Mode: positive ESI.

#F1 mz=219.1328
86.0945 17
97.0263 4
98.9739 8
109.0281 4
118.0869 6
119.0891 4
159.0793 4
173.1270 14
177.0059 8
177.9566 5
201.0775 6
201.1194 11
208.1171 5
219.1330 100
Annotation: Ion formula probably C9H19N2O4+. RT = 32 s

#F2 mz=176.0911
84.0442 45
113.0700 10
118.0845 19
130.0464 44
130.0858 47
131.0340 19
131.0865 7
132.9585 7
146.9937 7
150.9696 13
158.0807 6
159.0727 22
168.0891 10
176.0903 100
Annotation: The ion is C7H14NO4+. This scan alone may not settle the call. RT = 33 s

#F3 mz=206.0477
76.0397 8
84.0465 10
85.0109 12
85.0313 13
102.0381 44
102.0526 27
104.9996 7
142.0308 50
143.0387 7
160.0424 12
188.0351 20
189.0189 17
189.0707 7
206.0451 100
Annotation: Precursor loses CH2O2 to 160.0424, CH2O2 + H2O to 142.0308. Fragments with one fitting formula: 76.0397 C2H6NO2+. RT = 33 s

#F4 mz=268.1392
86.0976 21
110.0711 15 C5H8N3+ loss of C6H10N2O3
113.0631 8
129.1001 11
132.1009 34 C6H14NO2+ loss of C5H4N4O
137.0450 100 C5H5N4O+ loss of C6H13NO2
138.0477 11
159.1042 8
163.0609 11 C7H7N4O+ loss of C4H11NO2
173.0965 9
190.0366 13
191.0144 9
228.0670 8
265.0540 9
Annotation: Likely formula C11H17N5O3 ([M+H]+, ion C11H18N5O3+). This scan alone may not settle the call. RT = 34 s

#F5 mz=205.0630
102.0373 25 C4H8NS+ loss of C3H5NO3
102.0539 16 C4H8NO2+ loss of C3H5NOS
103.0395 5
114.0937 3
116.0164 2 C4H6NOS+ loss of C3H7NO2
121.9744 3
142.0297 20
150.0535 3
162.0214 4 C5H8NO3S+ loss of C2H5N
186.0778 3
186.9558 3
188.0367 10 C7H10NO3S+ loss of NH3
189.0251 5
205.0621 100 C7H13N2O3S+ (precursor)
Annotation: Likely formula C7H12N2O3S ([M+H]+, ion C7H13N2O3S+). Class: Carboxylic acids and derivatives. RT = 34 s

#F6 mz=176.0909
84.0444 26 C4H6NO+ loss of C3H8O3
85.0490 3
102.0582 5
116.0696 3 C5H10NO2+ loss of C2H4O2
116.9857 3
118.0860 10 C5H12NO2+ loss of C2H2O2
129.1015 14
130.0495 32 C5H8NO3+ loss of C2H6O
130.0851 41 C6H12NO2+ loss of CH2O2
131.0373 3
132.9582 5
158.0790 7
159.0661 7
176.0907 100 C7H14NO4+ (precursor)
Annotation: Tentatively Poly(gamma-ethyl L-glutamate), CCOC(=O)CCC(N)C(=O)O (C7H13NO4, [M+H]+). Class: Carboxylic acids and derivatives. This scan alone may not settle the call. RT = 34 s.
Candidates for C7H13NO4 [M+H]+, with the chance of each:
- Poly(gamma-ethyl L-glutamate), CCOC(=O)CCC(N)C(=O)O (54%)
- 2-(ethylamino)pentanedioic acid, CCNC(CCC(=O)O)C(=O)O (4%)
- 4-amino-5-ethoxy-5-oxopentanoic acid, CCOC(=O)C(N)CCC(=O)O (3%)
- not listed (39%)

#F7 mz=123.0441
95.0488 35 C6H7O+ loss of CO
105.0451 11
116.0903 9
123.0440 100 C7H7O2+ (precursor)
Annotation: Likely formula C7H6O2 ([M+H]+, ion C7H7O2+). RT = 35 s.
Candidates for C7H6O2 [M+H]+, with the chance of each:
- 4-hydroxybenzaldehyde, O=Cc1ccc(O)cc1 (29%)
- not listed (71%)

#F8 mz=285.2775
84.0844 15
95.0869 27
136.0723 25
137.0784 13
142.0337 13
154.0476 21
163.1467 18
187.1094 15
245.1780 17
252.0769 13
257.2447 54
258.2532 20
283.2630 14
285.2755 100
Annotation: Ion formula probably C18H37O2+. Some main peaks are unassigned, so the spectrum may be mixed. RT = 38 s

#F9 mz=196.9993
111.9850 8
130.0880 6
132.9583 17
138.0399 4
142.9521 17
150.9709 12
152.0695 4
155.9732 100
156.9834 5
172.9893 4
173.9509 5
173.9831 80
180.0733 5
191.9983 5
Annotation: Likely inorganic or metal-containing ion. RT = 38 s

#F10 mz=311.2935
95.0850 19 C7H11+
97.1011 19 C7H13+
132.1010 12
136.0744 11
139.1129 11
151.1451 9
209.1882 8 C14H25O+ loss of C6H14O
245.2277 11
246.2244 10
247.2393 22 C18H31+ loss of C2H8O2
263.2347 14 C18H31O+ loss of C2H8O
265.2523 47 C18H33O+ loss of C2H6O
266.2507 10
311.2922 100 C20H39O2+ (precursor)
Annotation: A weak lead: FA 18:1 ethyl ester, C20H38O2, [M+H]+. RT = 38 s

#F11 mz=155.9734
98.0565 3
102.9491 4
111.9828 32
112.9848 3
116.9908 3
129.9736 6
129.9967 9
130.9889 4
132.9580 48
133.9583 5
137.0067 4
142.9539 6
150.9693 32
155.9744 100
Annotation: Likely inorganic or metal-containing ion. RT = 39 s

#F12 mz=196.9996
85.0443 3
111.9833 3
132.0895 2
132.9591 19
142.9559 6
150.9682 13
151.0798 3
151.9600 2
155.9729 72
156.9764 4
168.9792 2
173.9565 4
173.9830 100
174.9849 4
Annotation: Likely inorganic or metal-containing ion. RT = 40 s

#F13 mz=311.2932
81.0708 19
97.0668 12
97.1028 18
136.0724 13
137.1328 11 C10H17+ loss of C10H22O2
165.1640 12 C12H21+ loss of C8H18O2
171.1335 13
185.1556 13
245.2261 13 C18H29+ loss of C2H10O2
247.2395 47 C18H31+ loss of C2H8O2
263.2366 25 C18H31O+ loss of C2H8O
265.2526 67 C18H33O+ loss of C2H6O
266.2540 15
311.2937 100 C20H39O2+ (precursor)
Annotation: Likely formula C20H38O2 ([M+H]+, ion C20H39O2+). Class: Fatty Acyls. RT = 40 s

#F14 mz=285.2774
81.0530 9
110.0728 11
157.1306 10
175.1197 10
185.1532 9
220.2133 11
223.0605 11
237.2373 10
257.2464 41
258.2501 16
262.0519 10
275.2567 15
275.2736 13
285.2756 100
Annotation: Ion formula probably C18H37O2+. RT = 40 s

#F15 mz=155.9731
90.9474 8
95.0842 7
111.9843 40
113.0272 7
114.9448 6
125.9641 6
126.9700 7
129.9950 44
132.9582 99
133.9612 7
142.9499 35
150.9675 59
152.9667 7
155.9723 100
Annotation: Likely inorganic or metal-containing ion. RT = 41 s

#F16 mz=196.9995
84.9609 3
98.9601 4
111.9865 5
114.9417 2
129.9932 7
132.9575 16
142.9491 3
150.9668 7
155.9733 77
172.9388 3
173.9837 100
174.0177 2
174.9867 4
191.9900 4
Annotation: Likely inorganic or metal-containing ion. RT = 41 s

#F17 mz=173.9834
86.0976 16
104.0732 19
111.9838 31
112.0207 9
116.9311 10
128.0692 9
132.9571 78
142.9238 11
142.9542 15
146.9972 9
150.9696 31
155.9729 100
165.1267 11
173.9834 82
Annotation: Likely inorganic or metal-containing ion. RT = 42 s

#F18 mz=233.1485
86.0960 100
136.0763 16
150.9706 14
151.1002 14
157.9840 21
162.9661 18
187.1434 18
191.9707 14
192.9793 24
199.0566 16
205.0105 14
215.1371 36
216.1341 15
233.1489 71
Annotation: The ion is C10H21N2O4+. Some main peaks are unassigned, so the spectrum may be mixed. RT = 42 s

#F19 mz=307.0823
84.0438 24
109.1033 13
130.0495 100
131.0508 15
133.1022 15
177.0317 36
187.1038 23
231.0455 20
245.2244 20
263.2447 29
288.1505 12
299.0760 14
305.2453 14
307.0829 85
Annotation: Fragments with one fitting formula: 130.0495 C5H8NO3+, 84.0438 C4H6NO+. Commonly read as 84.0438 (glutamate or glutamine fragment), though other structures fit. RT = 42 s

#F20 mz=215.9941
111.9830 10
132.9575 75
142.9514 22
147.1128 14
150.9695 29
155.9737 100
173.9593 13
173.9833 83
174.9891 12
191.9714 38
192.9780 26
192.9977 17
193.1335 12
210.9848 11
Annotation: Likely inorganic or metal-containing ion. RT = 42 s

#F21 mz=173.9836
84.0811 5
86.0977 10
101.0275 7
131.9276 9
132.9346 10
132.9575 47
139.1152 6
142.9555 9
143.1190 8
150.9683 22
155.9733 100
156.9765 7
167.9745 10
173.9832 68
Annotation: Precursor loses H2O to 155.9733. RT = 43 s

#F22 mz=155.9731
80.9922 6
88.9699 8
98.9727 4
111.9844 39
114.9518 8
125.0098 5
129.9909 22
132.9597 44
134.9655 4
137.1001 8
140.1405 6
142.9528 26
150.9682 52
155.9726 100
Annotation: Likely inorganic or metal-containing ion. RT = 43 s

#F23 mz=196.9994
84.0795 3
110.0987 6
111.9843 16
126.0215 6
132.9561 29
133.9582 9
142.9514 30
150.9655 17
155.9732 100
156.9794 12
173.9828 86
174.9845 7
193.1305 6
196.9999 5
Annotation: Likely inorganic or metal-containing ion. RT = 43 s

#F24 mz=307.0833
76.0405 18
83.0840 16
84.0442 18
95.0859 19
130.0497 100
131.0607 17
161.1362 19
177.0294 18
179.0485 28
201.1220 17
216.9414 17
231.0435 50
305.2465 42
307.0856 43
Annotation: Fragments with one fitting formula: 95.0859 C7H11+, 84.0442 C4H6NO+, 83.0840 C6H11+. Commonly read as 84.0442 (glutamate or glutamine fragment), though other structures fit. RT = 43 s

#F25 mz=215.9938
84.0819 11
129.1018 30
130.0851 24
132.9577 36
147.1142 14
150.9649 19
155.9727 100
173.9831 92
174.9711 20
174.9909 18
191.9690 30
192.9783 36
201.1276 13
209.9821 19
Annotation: Likely inorganic or metal-containing ion. RT = 43 s

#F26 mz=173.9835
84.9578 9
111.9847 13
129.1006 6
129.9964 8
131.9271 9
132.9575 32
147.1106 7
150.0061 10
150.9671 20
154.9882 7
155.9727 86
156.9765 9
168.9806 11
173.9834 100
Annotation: Ion formula probably C5H4NO4S+. This scan alone may not settle the call. RT = 44 s

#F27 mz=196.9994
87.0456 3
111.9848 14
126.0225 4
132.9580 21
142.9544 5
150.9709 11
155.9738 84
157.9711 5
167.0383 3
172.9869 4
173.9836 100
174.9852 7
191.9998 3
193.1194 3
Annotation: Likely inorganic or metal-containing ion. RT = 44 s

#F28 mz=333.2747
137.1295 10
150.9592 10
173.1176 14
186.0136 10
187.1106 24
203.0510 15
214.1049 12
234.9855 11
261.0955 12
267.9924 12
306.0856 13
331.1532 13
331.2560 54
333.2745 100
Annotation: Unassigned. RT = 44 s

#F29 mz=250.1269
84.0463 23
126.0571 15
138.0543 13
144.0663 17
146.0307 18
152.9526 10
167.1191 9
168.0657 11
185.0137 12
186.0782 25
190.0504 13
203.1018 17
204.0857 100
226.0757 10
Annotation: The ion is C10H20NO6+. This scan alone may not settle the call. RT = 44 s

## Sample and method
Species: Mus musculus
Mass spectrometer: maXis
Preparation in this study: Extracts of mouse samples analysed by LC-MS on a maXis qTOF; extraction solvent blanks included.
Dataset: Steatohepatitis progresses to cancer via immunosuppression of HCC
Tags: HCC, NAFLD, NASH
